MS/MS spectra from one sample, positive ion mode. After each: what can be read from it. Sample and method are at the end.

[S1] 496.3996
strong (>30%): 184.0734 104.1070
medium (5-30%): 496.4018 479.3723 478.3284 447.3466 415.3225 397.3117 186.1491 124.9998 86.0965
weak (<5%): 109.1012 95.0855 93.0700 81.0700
Neutral losses: NH3 to 479.3723. Low-mass fragments fit 104.1070 C5H14NO+, 86.0965 C5H12N+. Often a marker: 104.1070 (choline); isomers are possible. tR 10.3 min.

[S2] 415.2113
strong (>30%): 415.2166 [C24H31O6+ precursor] 119.0856 [C9H11+]
medium (5-30%): 397.2400 383.1840 221.1338 159.1177 [C12H15+] 157.1014 [C12H13+] 135.0811 [C9H11O+] 133.1015 [C10H13+] 121.1017 [C9H13+] 107.0859 [C8H11+] 91.0546 [C7H7+]
weak (<5%): 355.1913 [C22H27O4+ loss of C2H4O2] 249.1647 [C19H21+] 227.1442 197.1330 [C15H17+] 183.1172 [C14H15+] 145.1019 [C11H13+] 109.0651 [C7H9O+] 95.0858 [C7H11+]
Likely Eplerenone, COC(=O)C1CC2=CC(=O)CCC2(C)C23OC2CC2(C)C(CCC24CCC(=O)O4)C13 (C24H30O6, [M+H]+). tR 9.7 min.
Possible structures for C24H30O6 [M+H]+ (probability): 72% Eplerenone, COC(=O)C1CC2=CC(=O)CCC2(C)C23OC2CC2(C)C(CCC24CCC(=O)O4)C13; 28% other

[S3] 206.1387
strong (>30%): 206.1387 [C9H20NO4+ precursor] 164.9206 132.1019 [C6H14NO2+ loss of C3H6O2]
medium (5-30%): 188.1283 [C9H18NO3+ loss of H2O] 174.1125 [C8H16NO3+ loss of CH4O] 156.1020 [C8H14NO2+ loss of CH6O2] 126.0914 [C7H12NO+ loss of C2H8O3] 118.0863 [C5H12NO2+ loss of C4H8O2] 113.0597 [C6H9O2+ loss of C3H11NO2] 112.0757 [C6H10NO+ loss of C3H10O3] 99.0441 [C5H7O2+] 88.0757 [C4H10NO+]
weak (<5%): 116.0706 [C5H10NO2+ loss of C4H10O2] 114.0915 [C6H12NO+ loss of C3H8O3] 100.0757 [C5H10NO+]
Likely formula C9H19NO4 ([M+H]+, ion C9H20NO4+). tR 0.7 min.

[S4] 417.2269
strong (>30%): 417.2297 [C24H33O6+ precursor] 402.0623 385.2020 [C23H29O5+ loss of CH4O] 357.2077 339.1953 [C22H27O3+ loss of C2H6O3] 269.1529 [C18H21O2+] 145.1014 [C11H13+] 123.0804 [C8H11O+] 121.1013 [C9H13+] 119.0857 [C9H11+] 109.1014 [C8H13+] 107.0855 [C8H11+] 81.0702 [C6H9+]
medium (5-30%): 357.1689 [C21H25O5+ loss of C3H8O] 325.1791 [C21H25O3+ loss of C3H8O3] 321.1852 [C22H25O2+ loss of C2H8O4] 297.1492 [C19H21O3+] 279.1379 241.1243 209.1334 [C16H17+] 199.1116 [C14H15O+] 183.1175 [C14H15+] 171.1174 [C13H15+] 157.1013 [C12H13+] 149.0961 [C10H13O+] 133.1011 [C10H13+] 111.0442 [C6H7O2+] 105.0701 [C8H9+]
The ion is C24H33O6+. tR 9.8 min.
Possible structures for C24H32O6 [M+H]+ (probability): 8% Asperterpene F, C=C1CC2C3(C)CCC(=O)C(C)(C)C3C(=O)C(O)C2(C)C2C(=O)OC(C)C(=O)C12C; 6% COC(=O)C1CC2=CC(=O)CCC2(C)C2C(O)CC3(C)C(CCC34CCC(=O)O4)C12; 86% other

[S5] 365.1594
strong (>30%): 365.1585 [C19H25O7+ precursor] 347.1857 347.1483 [C19H23O6+ loss of H2O] 333.1705 333.1333 [C18H21O6+ loss of CH4O] 329.1743 305.1383 [C17H21O5+ loss of C2H4O2] 301.1798 287.1644 [C18H23O3+ loss of CH2O4] 287.1281 [C17H19O4+ loss of C2H6O3] 273.1140 269.1529 [C18H21O2+ loss of CH4O5] 259.1696 [C17H23O2+] 259.1325 [C16H19O3+] 245.1177 [C15H17O3+] 241.1591 [C17H21O+] 241.1233 [C16H17O2+] 231.1018 [C14H15O3+] 227.1071 [C15H15O2+] 217.1223 [C14H17O2+] 213.1273 [C15H17O+] 199.1120 [C14H15O+] 185.1330 [C14H17+] 185.0964 [C13H13O+] 173.0962 [C12H13O+] 171.1169 [C13H15+] 157.1010 [C12H13+]
medium (5-30%): 273.1484 [C17H21O3+ loss of C2H4O4]
Likely formula C19H24O7 ([M+H]+, ion C19H25O7+). tR 7.7 min.

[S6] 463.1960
strong (>30%): 463.1971 [C24H31O9+ precursor]
medium (5-30%): 445.2250 445.1769 385.1623 367.1904 [C23H27O4+ loss of CH4O5] 353.1373 [C21H21O5+] 339.1587 [C21H23O4+] 325.1446 [C20H21O4+] 307.1325 297.1486 [C19H21O3+] 293.1167 265.1240 255.1380 [C17H19O2+] 241.1228 [C16H17O2+] 237.1274 [C17H17O+] 225.1278 [C16H17O+] 199.1116 [C14H15O+] 187.1115 [C13H15O+] 173.0960 [C12H13O+] 157.1013 [C12H13+] 145.1011 [C11H13+] 123.0804 [C8H11O+] 121.1013 [C9H13+] 119.0856 [C9H11+] 109.0650 [C7H9O+] 107.0856 [C8H11+] 95.0856 [C7H11+] 95.0493 [C6H7O+]
Best ion formula, uncertain: C24H31O9+. tR 8.0 min.

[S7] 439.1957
strong (>30%): 403.1774 389.1655 371.1490 [C21H23O6+ loss of CH8O3] 361.1681 361.1246 347.1507 343.1542 [C20H23O5+ loss of C2H8O4] 343.1171 [C19H19O6+ loss of C3H12O3] 329.1384 [C19H21O5+] 315.1232 311.1280 [C19H19O4+] 301.1436 [C18H21O4+] 301.1075 297.1488 [C19H21O3+] 297.1123 287.1281 [C17H19O4+] 283.1331 283.0967 273.1123 [C16H17O4+] 271.1333 [C17H19O3+] 269.1176 255.1380 [C17H19O2+] 255.1022 241.1224 [C16H17O2+] 227.1072 [C15H15O2+] 215.1064 [C14H15O2+] 213.0920 [C14H13O2+] 175.0759 [C11H11O2+]
Likely formula C22H30O9 ([M+H]+, ion C22H31O9+). tR 6.4 min.

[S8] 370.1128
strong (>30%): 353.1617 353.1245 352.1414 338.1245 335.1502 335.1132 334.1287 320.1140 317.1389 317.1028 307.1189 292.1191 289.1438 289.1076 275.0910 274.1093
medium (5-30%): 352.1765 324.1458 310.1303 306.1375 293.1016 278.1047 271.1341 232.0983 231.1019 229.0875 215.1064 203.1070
Probably not a sample metabolite as such: calcium adduct ion, CaC16H26O5S+. tR 4.0 min.

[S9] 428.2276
strong (>30%): 411.2048 393.1927 379.1777 361.1646 [C20H25O6+ loss of CH9NO2] 347.1862 [C20H27O5+ loss of CH7NO3] 343.1541 [C20H23O5+ loss of CH11NO3] 333.1698 [C19H25O5+ loss of C2H9NO3] 329.1373 315.1590 [C19H23O4+] 301.1438 [C18H21O4+] 287.1639 [C18H23O3+] 283.1331 [C18H19O3+] 273.1482 255.1386 241.1229
medium (5-30%): 387.1785 375.1818 365.1965 [C20H29O6+ loss of CH5NO2] 351.1805 [C19H27O6+ loss of C2H7NO2] 347.1485 [C19H23O6+ loss of C2H11NO2] 319.1543 [C18H23O5+] 311.1304 287.1281 259.1326 231.1389 [C15H19O2+] 227.1068 [C15H15O2+] 213.1286 99.0443 [C5H7O2+]
Likely formula C21H30O8 ([M+NH4]+, ion C21H34NO8+). tR 8.4 min.

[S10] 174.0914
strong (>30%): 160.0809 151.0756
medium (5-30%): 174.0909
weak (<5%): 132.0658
Best ion formula, uncertain: C11H12NO+. Possibly formed in the source. Much of the strong signal is not assigned to this ion. tR 2.9 min.

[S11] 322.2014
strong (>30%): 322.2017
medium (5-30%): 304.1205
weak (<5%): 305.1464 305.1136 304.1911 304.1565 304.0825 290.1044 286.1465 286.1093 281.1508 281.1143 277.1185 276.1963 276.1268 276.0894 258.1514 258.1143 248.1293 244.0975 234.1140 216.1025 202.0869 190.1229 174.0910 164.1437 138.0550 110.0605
Best ion formula, uncertain: C18H28NO4+. tR 3.2 min.

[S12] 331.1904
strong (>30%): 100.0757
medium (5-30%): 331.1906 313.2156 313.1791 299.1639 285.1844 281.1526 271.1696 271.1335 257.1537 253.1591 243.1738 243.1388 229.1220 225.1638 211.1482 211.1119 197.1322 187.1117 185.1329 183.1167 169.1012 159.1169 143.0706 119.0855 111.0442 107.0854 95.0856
The ion is C20H27O4+. tR 10.2 min.

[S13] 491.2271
strong (>30%): 491.2281 [C26H35O9+ precursor]
medium (5-30%): 441.2287 353.1756 [C22H25O4+] 279.1759 209.1158 185.1322 [C14H17+] 177.0911 [C11H13O2+] 173.1324 [C13H17+] 171.1162 [C13H15+] 161.0947 159.1171 [C12H15+] 157.1012 [C12H13+] 147.1168 [C11H15+] 145.1007 [C11H13+] 143.0855 [C11H11+] 137.0599 [C8H9O2+] 135.0804 [C9H11O+] 133.1015 [C10H13+] 131.0857 [C10H11+] 123.0805 [C8H11O+] 121.1012 [C9H13+] 119.0855 [C9H11+] 109.1011 [C8H13+] 109.0650 [C7H9O+] 107.0855 [C8H11+] 95.0858 [C7H11+] 95.0493 [C6H7O+] 83.0496 [C5H7O+]
Best ion formula, uncertain: C26H35O9+. tR 9.6 min.
Possible structures for C26H34O9 [M+H]+ (probability): 18% 4-Ketoretinoic acid glucuronide, CC(C=CC1=C(C)C(=O)CCC1(C)C)=CC=CC(C)=CC(=O)OC1OC(C(=O)O)C(O)C(O)C1O; 14% 4-Oxo-9-cis-retinoyl-beta-glucuronide, CC(C=CC1=C(C)CCC(=O)C1(C)C)=CC=CC(C)=CC(=O)OC1OC(C(=O)O)C(O)C(O)C1O; 68% other

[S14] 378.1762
strong (>30%): 230.1025 [C10H16NO5+] 188.0919 [C8H14NO4+] 138.0551 [C7H8NO2+]
medium (5-30%): 361.1381 360.1461 360.1044 346.1395 337.1393 333.1438 332.1509 297.0970 [C14H17O7+ loss of C2H11NO2] 272.1125 [C12H18NO6+] 212.0927 [C10H14NO4+] 198.0765 [C9H12NO4+] 170.0811 [C8H12NO3+] 159.0658 [C7H11O4+] 156.0657 [C7H10NO3+] 150.0551 [C8H8NO2+] 145.0497 [C6H9O4+] 128.0705 [C6H10NO2+] 112.0758 [C6H10NO+] 110.0601 [C6H8NO+] 99.0442 [C5H7O2+] 95.0493 [C6H7O+] 94.0653 [C6H8N+] 86.0602 [C4H8NO+] 83.0494 [C5H7O+]
weak (<5%): 360.1859
Best ion formula, uncertain: C16H28NO9+. tR 3.6 min.

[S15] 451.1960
strong (>30%): 451.1942 [C23H31O9+ precursor]
medium (5-30%): 433.2244 401.1971 373.2029 359.1490 [C20H23O6+ loss of C3H8O3] 355.1909 [C22H27O4+ loss of CH4O5] 341.1758 [C21H25O4+] 327.1956 [C21H27O3+] 327.1588 [C20H23O4+] 313.1429 [C19H21O4+] 299.1661 295.1685 [C20H23O2+] 281.1170 271.1334 [C17H19O3+] 253.1228 [C17H17O2+] 241.1227 [C16H17O2+] 239.1068 [C16H15O2+] 229.1223 [C15H17O2+] 173.0964 [C12H13O+] 169.1012 [C13H13+] 161.0960 [C11H13O+] 135.0803 [C9H11O+] 131.0855 [C10H11+] 119.0858 [C9H11+] 109.0646 [C7H9O+] 107.0857 [C8H11+] 105.0701 [C8H9+] 93.0702 [C7H9+]
Best ion formula, uncertain: C23H31O9+. tR 8.6 min.

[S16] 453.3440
strong (>30%): 227.1757 [C12H23N2O2+] 100.1122 [C6H14N+]
medium (5-30%): 436.1250 435.1334 417.1254 407.1414 399.1086 389.1268 375.1129 209.1656 [C12H21N2O+]
weak (<5%): 436.1786 421.1252 391.1015 390.1208 373.1344 315.0890 269.0821 241.0874 215.1065 [C14H15O2+]
Best ion formula, uncertain: C24H45N4O4+. This scan alone may not settle the call. tR 3.0 min.

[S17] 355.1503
strong (>30%): 355.1513 [C16H23N2O7+ precursor] 338.1240 [C16H20NO7+ loss of NH3] 337.1384 323.1240 [C15H19N2O6+ loss of CH4O] 319.1229 292.1179 [C15H18NO5+ loss of CH5NO2]
medium (5-30%): 337.0962 320.1156 310.1262 309.1392 305.1130 [C15H17N2O5+ loss of CH6O2] 301.1080 295.1277 291.1269 291.0869 [C15H15O6+ loss of CH8N2O] 278.1034 [C14H16NO5+ loss of C2H7NO2] 277.1156 273.1129 259.0975 [C15H15O4+ loss of CH8N2O3] 245.0807 [C14H13O4+] 231.1029 203.1057 201.0913 [C13H13O2+] 189.0913 [C12H13O2+] 185.0963 [C13H13O+] 173.0965 [C12H13O+] 159.0807 [C11H11O+] 110.0603 [C6H8NO+]
The ion is C16H23N2O7+. Another ion of the same compound would help confirm this. tR 3.2 min.

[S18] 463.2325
strong (>30%): 413.1960 [C24H29O6+ loss of CH6O2] 385.2022 [C23H29O5+ loss of C2H6O3] 367.1904 [C23H27O4+ loss of C2H8O4] 353.1749 [C22H25O4+] 339.1591 325.1425 315.1600 [C19H23O4+] 311.1635 [C20H23O3+] 297.1832 293.1525 283.1688 [C19H23O2+] 255.1382 [C17H19O2+] 245.1165 [C15H17O3+] 237.1279 [C17H17O+] 215.1076 [C14H15O2+] 205.1217 [C13H17O2+] 175.1132 173.0964 [C12H13O+] 171.1174 [C13H15+] 161.0965 [C11H13O+] 159.1172 [C12H15+] 159.0808 [C11H11O+] 133.1012 [C10H13+] 123.0806 [C8H11O+] 121.1012 [C9H13+] 119.0855 [C9H11+] 107.0859 [C8H11+] 105.0698 [C8H9+]
Best ion formula, uncertain: C25H35O8+. tR 9.3 min.

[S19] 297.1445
strong (>30%): 297.1460 [C14H21N2O5+ precursor] 279.1352
medium (5-30%): 280.1167 265.1184 [C13H17N2O4+ loss of CH4O] 262.1078 [C14H16NO4+ loss of H2O + NH3] 253.1181 [C12H17N2O4+ loss of C2H4O] 252.1238 [C13H18NO4+ loss of CH3NO] 251.1403 237.1237 [C12H17N2O3+ loss of C2H4O2] 234.1128 [C13H16NO3+ loss of CH5NO2] 233.1181 205.0863 [C12H13O3+ loss of C2H8N2O2] 197.0923 [C9H13N2O3+] 192.1023 [C11H14NO2+] 191.1068 [C12H15O2+] 173.0966 [C12H13O+] 163.0757 [C10H11O2+] 161.0963 [C11H13O+] 152.0708 [C8H10NO2+] 149.0963 [C10H13O+] 145.1013 [C11H13+] 127.0868 [C6H11N2O+] 124.0759 [C7H10NO+] 105.0699 [C8H9+] 83.0494 [C5H7O+]
weak (<5%): 261.1201 176.0706 [C10H10NO2+] 107.0856 [C8H11+]
Likely formula C14H20N2O5 ([M+H]+, ion C14H21N2O5+). tR 3.2 min.
Possible structures for C14H20N2O5 [M+H]+ (probability): 40% CC1(C)CC(=O)C(C=NC(CCC(N)=O)C(=O)O)=C(O)C1; 60% other

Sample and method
Source given for the study: environmental samples
Instrument: Q Exactive
Method: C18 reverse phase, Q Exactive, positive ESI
Extract: solid phase extraction (PPL), methanol
Material: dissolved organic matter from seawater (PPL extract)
Title: Lab ETNP 2017 and 2018
